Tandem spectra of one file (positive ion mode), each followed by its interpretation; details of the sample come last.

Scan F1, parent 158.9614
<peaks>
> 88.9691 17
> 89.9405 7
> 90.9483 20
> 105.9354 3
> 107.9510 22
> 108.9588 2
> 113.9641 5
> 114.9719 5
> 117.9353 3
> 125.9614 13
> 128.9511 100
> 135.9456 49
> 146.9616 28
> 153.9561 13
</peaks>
Likely inorganic or metal-containing ion. Confidence 0.80. Eluted at 1.7 min.

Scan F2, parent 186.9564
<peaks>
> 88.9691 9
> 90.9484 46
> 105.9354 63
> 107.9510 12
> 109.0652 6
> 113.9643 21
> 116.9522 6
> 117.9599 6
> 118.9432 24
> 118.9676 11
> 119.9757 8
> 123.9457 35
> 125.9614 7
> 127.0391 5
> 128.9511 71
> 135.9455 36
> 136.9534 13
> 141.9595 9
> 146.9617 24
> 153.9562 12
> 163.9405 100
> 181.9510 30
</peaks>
Likely inorganic or metal-containing ion. Confidence 0.80. Eluted at 1.7 min.

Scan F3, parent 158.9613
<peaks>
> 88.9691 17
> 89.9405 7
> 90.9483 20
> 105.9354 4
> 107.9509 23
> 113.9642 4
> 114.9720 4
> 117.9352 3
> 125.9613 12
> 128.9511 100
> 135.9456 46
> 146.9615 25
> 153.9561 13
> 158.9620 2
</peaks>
Likely inorganic or metal-containing ion. Confidence 0.80. Eluted at 1.8 min.

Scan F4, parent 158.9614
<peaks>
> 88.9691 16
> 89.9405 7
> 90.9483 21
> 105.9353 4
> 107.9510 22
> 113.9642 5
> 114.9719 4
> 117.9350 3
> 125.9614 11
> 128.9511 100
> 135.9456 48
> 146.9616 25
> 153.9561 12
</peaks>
Likely inorganic or metal-containing ion. Confidence 0.80. Eluted at 1.9 min.

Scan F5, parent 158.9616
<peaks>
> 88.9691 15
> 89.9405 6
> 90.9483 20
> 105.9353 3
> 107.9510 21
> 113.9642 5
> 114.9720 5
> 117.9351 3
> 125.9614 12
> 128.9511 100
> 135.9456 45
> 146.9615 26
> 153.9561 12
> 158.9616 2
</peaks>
Likely inorganic or metal-containing ion. Confidence 0.80. Eluted at 2.0 min.

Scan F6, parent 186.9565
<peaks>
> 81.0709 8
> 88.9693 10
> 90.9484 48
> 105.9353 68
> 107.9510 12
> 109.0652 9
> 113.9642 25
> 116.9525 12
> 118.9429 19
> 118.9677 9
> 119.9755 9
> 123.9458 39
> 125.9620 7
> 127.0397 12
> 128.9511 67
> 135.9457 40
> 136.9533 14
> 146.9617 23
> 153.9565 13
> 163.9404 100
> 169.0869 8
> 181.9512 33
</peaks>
Likely inorganic or metal-containing ion. Confidence 0.80. Eluted at 2.1 min.

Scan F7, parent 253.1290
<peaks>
> 87.0449 16 = C4H7O2+
> 89.0604 24 = C4H9O2+
> 103.0396 100 = C4H7O3+
> 103.0755 4
> 121.0864 5 = C5H13O3+
> 131.0708 6 = C6H11O3+
> 133.0863 10 = C6H13O3+
> 147.0657 5 = C6H11O4+
> 195.1228 3
> 207.1231 2
> 235.1180 11 = C10H19O6+ (H2O lost)
</peaks>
Tentatively O=C(CO)OCCOCCOCCOCCO (C10H20O7, [M+H]+). Confidence 0.52. Eluted at 2.1 min.
Chance of each structure for C10H20O7 [M+H]+: O=C(CO)OCCOCCOCCOCCO: 52%; none of these: 48%

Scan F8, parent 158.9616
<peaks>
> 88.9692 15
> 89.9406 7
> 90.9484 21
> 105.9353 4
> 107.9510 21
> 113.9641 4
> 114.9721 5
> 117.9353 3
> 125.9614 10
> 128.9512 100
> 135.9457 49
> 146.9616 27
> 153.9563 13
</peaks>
Likely inorganic or metal-containing ion. Confidence 0.80. Eluted at 2.1 min.

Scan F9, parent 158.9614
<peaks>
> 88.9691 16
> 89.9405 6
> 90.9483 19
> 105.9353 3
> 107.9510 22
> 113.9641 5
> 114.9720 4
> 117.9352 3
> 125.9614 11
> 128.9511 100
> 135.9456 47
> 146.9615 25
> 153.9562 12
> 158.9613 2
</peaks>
Likely inorganic or metal-containing ion. Confidence 0.80. Eluted at 2.2 min.

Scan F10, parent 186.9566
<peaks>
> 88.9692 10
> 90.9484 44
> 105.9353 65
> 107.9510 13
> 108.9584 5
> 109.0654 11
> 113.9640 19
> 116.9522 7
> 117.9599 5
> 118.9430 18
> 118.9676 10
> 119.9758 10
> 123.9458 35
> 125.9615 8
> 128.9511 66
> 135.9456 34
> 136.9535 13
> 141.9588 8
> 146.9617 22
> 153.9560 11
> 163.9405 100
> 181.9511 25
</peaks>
Likely inorganic or metal-containing ion. Confidence 0.80. Eluted at 2.2 min.

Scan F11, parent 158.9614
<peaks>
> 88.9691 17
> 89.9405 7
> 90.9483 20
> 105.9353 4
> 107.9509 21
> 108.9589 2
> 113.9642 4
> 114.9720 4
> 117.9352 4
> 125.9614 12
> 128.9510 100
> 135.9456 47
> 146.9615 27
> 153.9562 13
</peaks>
Likely inorganic or metal-containing ion. Confidence 0.80. Eluted at 2.3 min.

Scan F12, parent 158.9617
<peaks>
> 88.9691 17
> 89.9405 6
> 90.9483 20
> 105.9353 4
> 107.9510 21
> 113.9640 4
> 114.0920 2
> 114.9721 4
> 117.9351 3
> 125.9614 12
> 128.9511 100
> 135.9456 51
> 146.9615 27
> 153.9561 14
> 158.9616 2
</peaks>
Likely inorganic or metal-containing ion. Confidence 0.80. Eluted at 2.4 min.

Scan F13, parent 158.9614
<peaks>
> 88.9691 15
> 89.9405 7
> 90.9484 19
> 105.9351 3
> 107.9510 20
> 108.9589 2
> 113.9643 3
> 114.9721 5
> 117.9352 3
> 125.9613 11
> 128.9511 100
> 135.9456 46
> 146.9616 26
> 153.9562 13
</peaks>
Likely inorganic or metal-containing ion. Confidence 0.80. Eluted at 2.5 min.

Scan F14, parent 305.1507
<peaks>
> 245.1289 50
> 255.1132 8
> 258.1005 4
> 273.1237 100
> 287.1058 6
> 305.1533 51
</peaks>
Neutral losses: C2H4O2 to 245.1289. Tentative formulas, best first: C16H21N2O4+ 0.68. Top candidate: [M+H]+ of C16H20N2O4. If C16H21N2O4+: assigned ions: 273.1237 C15H17N2O3+, 255.1132 C15H15N2O2+, 245.1289 C14H17N2O2+. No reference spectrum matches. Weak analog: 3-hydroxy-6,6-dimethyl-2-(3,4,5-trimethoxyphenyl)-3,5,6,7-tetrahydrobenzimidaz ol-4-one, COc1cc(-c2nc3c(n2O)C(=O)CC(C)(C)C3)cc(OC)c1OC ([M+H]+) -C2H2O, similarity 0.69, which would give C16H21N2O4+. Eluted at 2.6 min.

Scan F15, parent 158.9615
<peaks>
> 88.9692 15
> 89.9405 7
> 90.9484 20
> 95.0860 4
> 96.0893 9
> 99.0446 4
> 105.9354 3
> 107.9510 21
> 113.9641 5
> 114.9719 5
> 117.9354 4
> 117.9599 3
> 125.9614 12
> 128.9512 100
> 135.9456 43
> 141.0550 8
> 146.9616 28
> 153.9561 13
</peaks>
Likely inorganic or metal-containing ion. Confidence 0.80. Eluted at 2.7 min.

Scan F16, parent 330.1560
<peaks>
> 87.0447 100 = C4H7O2+
> 89.0604 8 = C4H9O2+
> 99.0446 16 = C5H7O2+
> 117.0551 19 = C5H9O3+
> 118.0585 5
> 119.0593 8
> 131.0705 7 = C6H11O3+
> 175.0971 25 = C8H15O4+
> 189.0917 6 = C12H13O2+
> 217.0866 5 = C13H13O3+
> 231.1014 9 = C14H15O3+ (CH9NO4 lost)
> 249.0763 6 = C13H13O5+ (C2H11NO2 lost)
> 249.1126 10 = C14H17O4+ (CH7NO3 lost)
> 259.0966 8 = C15H15O4+ (H9NO3 lost)
> 267.0882 7 = C13H15O6+ (C2H9NO lost)
> 267.1228 5 = C14H19O5+ (CH5NO2 lost)
> 277.0711 5
> 277.1073 16 = C15H17O5+ (2 H2O + NH3 lost)
> 295.0817 11
> 295.1183 18 = C15H19O6+ (H2O + NH3 lost)
> 313.0916 8
> 313.1288 12 = C15H21O7+ (NH3 lost)
</peaks>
Likely formula C15H20O7 ([M+NH4]+, ion C15H24NO7+). A better scan would help confirm this. Confidence 0.81. Eluted at 2.8 min.

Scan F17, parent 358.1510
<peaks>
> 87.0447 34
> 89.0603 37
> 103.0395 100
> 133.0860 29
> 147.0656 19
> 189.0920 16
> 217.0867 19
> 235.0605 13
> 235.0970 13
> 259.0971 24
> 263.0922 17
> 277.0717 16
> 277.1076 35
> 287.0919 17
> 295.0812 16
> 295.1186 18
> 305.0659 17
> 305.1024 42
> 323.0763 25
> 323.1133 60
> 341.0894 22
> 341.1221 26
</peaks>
Likely metal adduct ion. Confidence 0.61. Eluted at 2.8 min.

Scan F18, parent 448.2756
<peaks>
> 87.0447 100 = C4H7O2+
> 89.0603 21 = C4H9O2+
> 95.0497 6 = C6H7O+
> 113.0601 17 = C6H9O2+
> 117.0913 3
> 131.0706 14 = C6H11O3+
> 133.0862 12 = C6H13O3+
> 139.0758 2
> 157.0860 3
> 175.0966 5 = C8H15O4+
> 177.1123 3
> 201.1127 3
> 219.1225 5 = C10H19O5+
> 395.2272 4
</peaks>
Tentative composition C18H42NO11+. Confidence 0.66. Eluted at 2.9 min.

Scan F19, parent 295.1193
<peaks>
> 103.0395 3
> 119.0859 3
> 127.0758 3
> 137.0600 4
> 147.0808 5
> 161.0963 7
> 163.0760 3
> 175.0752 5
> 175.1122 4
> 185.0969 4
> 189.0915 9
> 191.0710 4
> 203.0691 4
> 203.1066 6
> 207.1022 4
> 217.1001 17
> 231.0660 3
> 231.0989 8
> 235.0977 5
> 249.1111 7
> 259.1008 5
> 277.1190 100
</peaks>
Ion formula C15H19O6+; adduct and structure open. A better scan would help confirm this. Some main peaks are unassigned, so the spectrum may be mixed. Eluted at 3.0 min.

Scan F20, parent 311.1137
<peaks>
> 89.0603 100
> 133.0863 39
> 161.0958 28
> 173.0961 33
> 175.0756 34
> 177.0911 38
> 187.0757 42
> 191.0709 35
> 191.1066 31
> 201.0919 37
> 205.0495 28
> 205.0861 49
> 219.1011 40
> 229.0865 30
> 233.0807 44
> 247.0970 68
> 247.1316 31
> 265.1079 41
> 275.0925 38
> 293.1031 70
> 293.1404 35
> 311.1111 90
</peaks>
Neutral losses: H2O to 293.1031, 2 H2O to 275.0925, CH2O2 to 265.1079, CH2O2 + H2O to 247.0970. Tentative formulas, best first: C15H19O7+ 0.76. Top candidate: [M+H]+ of C15H18O7. If C15H19O7+: assigned ions: 293.1031 C15H17O6+, 275.0925 C15H15O5+, 265.1079 C14H17O5+, 247.0970 C14H15O4+, 233.0807 C13H13O4+, 229.0865 C14H13O3+, 219.1011 C13H15O3+, 205.0861 C12H13O3+, 205.0495 C11H9O4+, 201.0919 C13H13O2+, 191.1066 C12H15O2+, 191.0709 C11H11O3+, 187.0757 C12H11O2+, 177.0911 C11H13O2+, 175.0756 C11H11O2+, 173.0961 C12H13O+, 161.0958 C11H13O+, 133.0863 C6H13O3+, 89.0603 C4H9O2+. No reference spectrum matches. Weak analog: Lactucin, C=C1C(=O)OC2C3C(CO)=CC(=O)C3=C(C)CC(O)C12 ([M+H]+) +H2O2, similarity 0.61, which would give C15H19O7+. Eluted at 3.0 min.

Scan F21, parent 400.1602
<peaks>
> 89.0604 37 = C4H9O2+
> 99.0447 79 = C5H7O2+
> 117.0553 25 = C5H9O3+
> 127.0395 25 = C6H7O3+
> 133.0863 24 = C6H13O3+
> 139.0393 76 = C7H7O3+
> 255.1019 24 = C16H15O3+
> 259.0973 27 = C15H15O4+
> 273.1127 34 = C16H17O4+
> 287.0918 30 = C16H15O5+
> 301.1082 51 = C17H17O5+ (CH9NO4 lost)
> 305.1034 31 = C16H17O6+ (C2H9NO3 lost)
> 319.0813 28 = C16H15O7+ (C2H11NO2 lost)
> 319.1183 70 = C17H19O6+ (CH7NO3 lost)
> 329.1030 40 = C18H17O6+ (H9NO3 lost)
> 329.1399 25
> 337.1288 30 = C17H21O7+ (CH5NO2 lost)
> 347.1130 79 = C18H19O7+ (2 H2O + NH3 lost)
> 347.1501 35
> 365.0858 42
> 365.1240 100 = C18H21O8+ (H2O + NH3 lost)
> 383.1357 35 = C18H23O9+ (NH3 lost)
</peaks>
Likely formula C18H22O9 ([M+NH4]+, ion C18H26NO9+). A better scan would help confirm this. Confidence 0.84. Eluted at 3.0 min.

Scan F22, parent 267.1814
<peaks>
> 81.0706 73 = C6H9+
> 83.0861 17 = C6H11+
> 87.0447 31 = C4H7O2+
> 89.0604 34 = C4H9O2+
> 99.0810 94 = C6H11O+
> 119.0859 12 = C9H11+
> 143.1068 100 = C8H15O2+
> 147.0805 15
> 161.0963 19
> 175.0755 14
> 175.1122 17
> 189.0913 16
> 203.1068 21
> 207.1017 12
> 221.0812 14
> 221.1174 18
> 231.1027 15
> 231.1376 13
> 235.0602 15
> 249.0740 13
> 249.1120 27
> 267.1815 14 = C12H27O6+ precursor
</peaks>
Likely formula C12H26O6 ([M+H]+, ion C12H27O6+). A better scan would help confirm this. Confidence 0.80. Eluted at 3.1 min.

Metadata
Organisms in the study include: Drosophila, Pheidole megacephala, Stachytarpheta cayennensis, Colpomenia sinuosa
Acquired on: Q Exactive
Extract: methanol (100%)
Latitude and longitude as deposited: 21.59 N, 157.96 W
Method: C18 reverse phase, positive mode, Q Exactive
Material: seawater dissolved organic matter
Dataset: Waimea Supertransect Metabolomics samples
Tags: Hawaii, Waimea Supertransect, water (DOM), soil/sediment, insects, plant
